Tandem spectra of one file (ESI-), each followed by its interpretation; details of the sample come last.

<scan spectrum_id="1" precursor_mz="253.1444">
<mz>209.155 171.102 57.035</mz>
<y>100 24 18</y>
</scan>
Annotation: [M-H]- of C14H22O4; a weak lead is C=C1C(=O)OC(CCCCCCCC)C1C(=O)O or something close to it. Estimated probability 0.59. The spectrum may be mixed. Elutes at 2.8 min. Energy setting: 30.
Peak assignments: 57.035 C3H5O-; 171.102 C9H15O3-; 209.155 C13H21O2-
Ranked candidates for C14H22O4 [M-H]-: C=C1C(=O)OC(CCCCCCCC)C1C(=O)O 21%; not listed 79%

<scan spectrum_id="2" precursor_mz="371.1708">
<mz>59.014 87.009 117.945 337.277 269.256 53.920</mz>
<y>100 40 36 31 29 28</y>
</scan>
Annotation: Ion formula probably C18H27O8-. Estimated probability 0.74. The spectrum may be mixed. Elutes at 2.8 min. Energy setting: 30.
Peak assignments: 59.014 C2H3O2-; 87.009 C3H3O3-

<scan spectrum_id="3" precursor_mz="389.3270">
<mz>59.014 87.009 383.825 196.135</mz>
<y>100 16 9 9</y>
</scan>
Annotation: Ion formula probably C22H45O5-. Estimated probability 0.64. The spectrum may be mixed. Elutes at 2.8 min. Energy setting: 30.
Peak assignments: 59.014 C2H3O2-; 87.009 C3H3O3-

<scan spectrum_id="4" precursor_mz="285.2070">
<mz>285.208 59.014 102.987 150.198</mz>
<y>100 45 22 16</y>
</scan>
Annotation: Likely formula C16H30O4 ([M-H]-, ion C16H29O4-). Estimated probability 0.71. The spectrum may be mixed. Elutes at 2.8 min. Energy setting: 30.
Peak assignments: 59.014 C2H3O2-; 285.208 C16H29O4- precursor

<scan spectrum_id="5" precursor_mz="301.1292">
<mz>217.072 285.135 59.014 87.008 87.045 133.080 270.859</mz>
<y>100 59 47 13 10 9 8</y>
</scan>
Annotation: Ion formula C14H21O7-; adduct and structure open. A better scan would help confirm this. Estimated probability 0.96. The spectrum may be mixed. Elutes at 2.8 min. Energy setting: 30.
Peak assignments: 59.014 C2H3O2-; 87.008 C3H3O3-; 87.045 C4H7O2-; 217.072 C9H13O6-

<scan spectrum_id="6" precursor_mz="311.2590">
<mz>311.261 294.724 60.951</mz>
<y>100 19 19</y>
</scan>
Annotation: Ion formula C19H35O3-; adduct and structure open. A better scan would help confirm this. The spectrum may be mixed. Elutes at 2.8 min. Energy setting: 30.

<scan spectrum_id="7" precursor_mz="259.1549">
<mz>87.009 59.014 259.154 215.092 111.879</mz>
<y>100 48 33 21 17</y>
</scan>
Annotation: Likely formula C13H24O5 ([M-H]-, ion C13H23O5-). Estimated probability 0.80. The spectrum may be mixed. Elutes at 2.8 min. Energy setting: 30.
Peak assignments: 59.014 C2H3O2-; 87.009 C3H3O3-; 215.092 C10H15O5-; 259.154 C13H23O5- precursor

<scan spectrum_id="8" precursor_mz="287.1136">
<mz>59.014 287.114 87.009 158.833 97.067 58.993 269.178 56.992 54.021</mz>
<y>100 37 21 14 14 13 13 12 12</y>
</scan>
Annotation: Ion formula C13H19O7-; adduct and structure open. A better scan would help confirm this. Estimated probability 0.94. The spectrum may be mixed. Elutes at 2.8 min. Energy setting: 30.
Peak assignments: 59.014 C2H3O2-; 87.009 C3H3O3-; 97.067 C6H9O-; 287.114 C13H19O7- precursor

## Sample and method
Source: Caenorhabditis elegans
Acquired on: Thermo Orbitrap ID-X Tribrid
Sample metadata: material: whole worms (day 1 adults); genotype: osm-8(dr170) mutant; method: negative mode lipidomics, C18; medium: NGM plates with OP50, 51 mM NaCl; time: day 1 adult; chromatography: Reversed phase; Thermo Accucore Vanquish C18+ UHPLC (100 x 2.1mm, 1.5um)
Study: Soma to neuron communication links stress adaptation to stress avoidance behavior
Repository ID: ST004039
